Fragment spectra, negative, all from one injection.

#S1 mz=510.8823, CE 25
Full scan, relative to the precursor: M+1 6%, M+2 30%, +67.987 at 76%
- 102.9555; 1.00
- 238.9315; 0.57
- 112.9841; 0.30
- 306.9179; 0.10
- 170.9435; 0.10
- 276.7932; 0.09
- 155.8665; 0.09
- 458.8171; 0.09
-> Reads as inorganic or metal-containing ion. (p = 0.80). tR 14.5 min.

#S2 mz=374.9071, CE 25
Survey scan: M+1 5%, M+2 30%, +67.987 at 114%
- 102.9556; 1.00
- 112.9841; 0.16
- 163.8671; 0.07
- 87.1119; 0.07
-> Reads as inorganic or metal-containing ion. (p = 0.65). tR 14.5 min.

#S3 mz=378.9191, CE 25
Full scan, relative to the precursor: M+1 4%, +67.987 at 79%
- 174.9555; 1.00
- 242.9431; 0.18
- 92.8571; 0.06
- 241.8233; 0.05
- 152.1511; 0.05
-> Reads as inorganic or metal-containing ion. (p = 0.65). tR 14.5 min.

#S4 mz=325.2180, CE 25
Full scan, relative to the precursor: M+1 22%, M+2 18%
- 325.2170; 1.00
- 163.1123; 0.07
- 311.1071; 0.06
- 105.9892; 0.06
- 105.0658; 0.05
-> Ion formula C22H29O2-; adduct and structure open. This scan alone may not settle the call. tR 14.5 min.

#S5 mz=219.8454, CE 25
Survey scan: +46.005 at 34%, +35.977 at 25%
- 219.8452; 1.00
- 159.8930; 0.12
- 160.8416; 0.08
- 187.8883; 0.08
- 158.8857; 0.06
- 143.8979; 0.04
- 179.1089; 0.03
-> Reads as inorganic or metal-containing ion. (p = 0.80). tR 14.5 min.

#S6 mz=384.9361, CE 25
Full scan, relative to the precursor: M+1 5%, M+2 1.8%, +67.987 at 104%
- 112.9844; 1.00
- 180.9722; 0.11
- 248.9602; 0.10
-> Likely salt cluster ion: C6O6F9Na2-. (p = 0.96). tR 14.5 min.

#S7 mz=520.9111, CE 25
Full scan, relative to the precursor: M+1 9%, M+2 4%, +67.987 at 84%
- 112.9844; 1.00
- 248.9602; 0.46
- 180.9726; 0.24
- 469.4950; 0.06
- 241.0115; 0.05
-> Reads as inorganic or metal-containing ion. (p = 0.80). tR 14.5 min.

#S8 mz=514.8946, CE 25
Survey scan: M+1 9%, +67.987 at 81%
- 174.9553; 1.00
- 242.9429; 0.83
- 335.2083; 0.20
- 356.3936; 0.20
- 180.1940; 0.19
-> Reads as inorganic or metal-containing ion. This scan alone may not settle the call. (p = 0.78). tR 14.5 min.

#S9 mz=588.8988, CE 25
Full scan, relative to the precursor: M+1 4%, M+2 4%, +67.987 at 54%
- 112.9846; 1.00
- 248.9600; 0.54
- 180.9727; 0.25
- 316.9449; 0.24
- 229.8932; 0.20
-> Reads as inorganic or metal-containing ion. (p = 0.80). tR 14.5 min.

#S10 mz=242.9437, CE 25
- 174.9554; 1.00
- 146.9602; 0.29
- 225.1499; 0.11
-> Reads as inorganic or metal-containing ion. This scan alone may not settle the call. (p = 0.78) The spectrum may be mixed. tR 14.5 min.

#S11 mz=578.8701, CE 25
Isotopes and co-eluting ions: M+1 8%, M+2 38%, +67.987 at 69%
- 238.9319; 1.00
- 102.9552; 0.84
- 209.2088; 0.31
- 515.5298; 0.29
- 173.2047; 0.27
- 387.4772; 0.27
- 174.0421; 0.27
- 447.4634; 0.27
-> Likely salt cluster ion: C8H8O16ClNa8-. This scan alone may not settle the call. (p = 0.72). tR 14.6 min.

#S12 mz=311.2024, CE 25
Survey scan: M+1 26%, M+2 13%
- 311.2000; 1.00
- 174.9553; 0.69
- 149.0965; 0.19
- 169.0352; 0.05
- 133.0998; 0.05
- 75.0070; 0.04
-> Best ion formula, uncertain: C21H27O2-. tR 14.6 min.

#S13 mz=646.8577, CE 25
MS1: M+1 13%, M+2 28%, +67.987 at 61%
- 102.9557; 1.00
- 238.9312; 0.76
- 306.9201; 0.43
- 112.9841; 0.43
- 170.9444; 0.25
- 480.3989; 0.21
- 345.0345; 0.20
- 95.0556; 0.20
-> Reads as inorganic or metal-containing ion. (p = 0.80). tR 14.6 min.

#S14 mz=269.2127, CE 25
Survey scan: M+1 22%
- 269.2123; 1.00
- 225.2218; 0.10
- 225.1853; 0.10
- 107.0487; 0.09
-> Mass differences fit CO2 to 225.2218. Best ion formula, uncertain: C16H29O3-. (p = 0.84). tR 14.6 min.
Candidates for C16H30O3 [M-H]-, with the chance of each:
- 0.07 4-ethyl-2,2-bis(2-methylpropyl)-3-oxohexanoic acid, CCC(CC)C(=O)C(CC(C)C)(CC(C)C)C(=O)O
- 0.04 3-oxo-2,2,4-tripropylheptanoic acid, CCCC(CCC)C(=O)C(CCC)(CCC)C(=O)O
- 0.89 none of these

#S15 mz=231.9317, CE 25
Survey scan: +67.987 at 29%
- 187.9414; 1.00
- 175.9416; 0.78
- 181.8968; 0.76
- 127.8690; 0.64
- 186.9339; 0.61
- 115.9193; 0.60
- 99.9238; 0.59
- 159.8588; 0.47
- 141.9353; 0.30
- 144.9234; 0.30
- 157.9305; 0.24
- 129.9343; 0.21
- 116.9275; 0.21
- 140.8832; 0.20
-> Reads as inorganic or metal-containing ion. (p = 0.80). tR 14.6 min.

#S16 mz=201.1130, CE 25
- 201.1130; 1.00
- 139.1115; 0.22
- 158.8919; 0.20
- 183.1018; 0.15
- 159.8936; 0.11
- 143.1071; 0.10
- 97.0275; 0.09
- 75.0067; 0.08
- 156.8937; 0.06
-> Mass differences fit H2O to 183.1018. Best ion formula, uncertain: C10H17O4-. This scan alone may not settle the call. The spectrum may be mixed. tR 14.6 min.

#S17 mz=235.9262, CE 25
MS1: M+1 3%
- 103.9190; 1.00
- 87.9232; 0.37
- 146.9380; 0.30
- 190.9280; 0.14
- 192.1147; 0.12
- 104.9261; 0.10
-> Reads as inorganic or metal-containing ion. (p = 0.80). tR 14.6 min.

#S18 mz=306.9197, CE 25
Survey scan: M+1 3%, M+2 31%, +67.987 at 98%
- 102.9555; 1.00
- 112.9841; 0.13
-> Reads as inorganic or metal-containing ion. (p = 0.80). tR 14.6 min.

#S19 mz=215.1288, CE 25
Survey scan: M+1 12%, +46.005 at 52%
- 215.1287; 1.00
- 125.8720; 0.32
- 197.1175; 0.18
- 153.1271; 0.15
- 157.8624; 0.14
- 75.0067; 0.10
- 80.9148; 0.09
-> Mass differences fit H2O to 197.1175. Ion formula C11H19O4-; adduct and structure open. This scan alone may not settle the call. tR 14.6 min.

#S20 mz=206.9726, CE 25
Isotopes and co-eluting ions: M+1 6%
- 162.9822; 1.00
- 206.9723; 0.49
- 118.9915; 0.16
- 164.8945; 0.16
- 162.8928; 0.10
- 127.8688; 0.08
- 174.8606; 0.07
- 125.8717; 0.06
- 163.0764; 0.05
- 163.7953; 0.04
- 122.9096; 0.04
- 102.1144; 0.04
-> Reads as inorganic or metal-containing ion. (p = 0.80). tR 14.6 min.

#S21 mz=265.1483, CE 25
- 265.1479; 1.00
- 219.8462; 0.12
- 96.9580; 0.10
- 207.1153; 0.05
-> Reads as inorganic or metal-containing ion. This scan alone may not settle the call. (p = 0.78). tR 14.6 min.

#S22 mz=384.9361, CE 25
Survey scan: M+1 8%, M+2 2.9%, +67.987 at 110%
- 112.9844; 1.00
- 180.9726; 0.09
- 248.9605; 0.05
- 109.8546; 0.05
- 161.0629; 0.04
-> Likely salt cluster ion: C6O6F9Na2-. (p = 0.96). tR 14.6 min.

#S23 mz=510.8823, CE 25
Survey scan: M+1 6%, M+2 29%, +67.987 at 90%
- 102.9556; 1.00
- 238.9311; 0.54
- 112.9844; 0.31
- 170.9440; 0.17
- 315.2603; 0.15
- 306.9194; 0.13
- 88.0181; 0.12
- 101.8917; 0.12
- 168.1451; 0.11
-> Reads as inorganic or metal-containing ion. (p = 0.80). tR 14.6 min.

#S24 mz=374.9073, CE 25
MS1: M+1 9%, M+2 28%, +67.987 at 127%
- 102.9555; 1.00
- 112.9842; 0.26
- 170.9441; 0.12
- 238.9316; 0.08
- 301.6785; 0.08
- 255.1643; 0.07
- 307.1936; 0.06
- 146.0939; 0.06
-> Likely salt cluster ion: C5H5O10ClNa5-. (p = 0.97). tR 14.6 min.

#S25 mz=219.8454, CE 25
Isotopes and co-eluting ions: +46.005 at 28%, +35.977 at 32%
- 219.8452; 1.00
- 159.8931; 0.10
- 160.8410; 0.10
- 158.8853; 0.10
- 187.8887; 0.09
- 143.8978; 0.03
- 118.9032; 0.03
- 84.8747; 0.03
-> Reads as inorganic or metal-containing ion. (p = 0.80). tR 14.6 min.

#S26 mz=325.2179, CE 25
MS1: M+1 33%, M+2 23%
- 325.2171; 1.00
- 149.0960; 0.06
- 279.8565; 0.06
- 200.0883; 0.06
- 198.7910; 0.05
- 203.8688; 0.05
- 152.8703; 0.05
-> Ion formula C22H29O2-; adduct and structure open. This scan alone may not settle the call. tR 14.6 min.

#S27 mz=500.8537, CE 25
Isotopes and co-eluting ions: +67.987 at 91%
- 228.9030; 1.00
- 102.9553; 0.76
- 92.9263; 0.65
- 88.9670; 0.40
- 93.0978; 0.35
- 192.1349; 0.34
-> Reads as inorganic or metal-containing ion. This scan alone may not settle the call. (p = 0.78). tR 14.6 min.

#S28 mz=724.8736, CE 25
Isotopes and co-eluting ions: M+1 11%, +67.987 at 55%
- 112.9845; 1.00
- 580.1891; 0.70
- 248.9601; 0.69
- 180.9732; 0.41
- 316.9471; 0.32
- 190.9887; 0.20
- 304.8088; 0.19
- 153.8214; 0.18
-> Likely salt cluster ion: C11H7O18F6Na8-. (p = 0.87). tR 14.6 min.

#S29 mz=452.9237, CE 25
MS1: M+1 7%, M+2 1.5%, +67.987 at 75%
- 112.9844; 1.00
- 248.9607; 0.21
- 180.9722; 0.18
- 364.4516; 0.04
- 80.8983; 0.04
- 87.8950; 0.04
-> Reads as inorganic or metal-containing ion. (p = 0.80). tR 14.6 min.

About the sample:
Sample origin: Homo sapiens
Mass spectrometer: Thermo Q Exactive Orbitrap
Method: negative ion mode
Genotype: STBD1 knockdown (shSTBD1)
Material: renal cancer cells
Strain: RCC4
Extract: methanol-chloroform lipid extraction
Medium: DMEM with 10% fetal bovine serum
Title: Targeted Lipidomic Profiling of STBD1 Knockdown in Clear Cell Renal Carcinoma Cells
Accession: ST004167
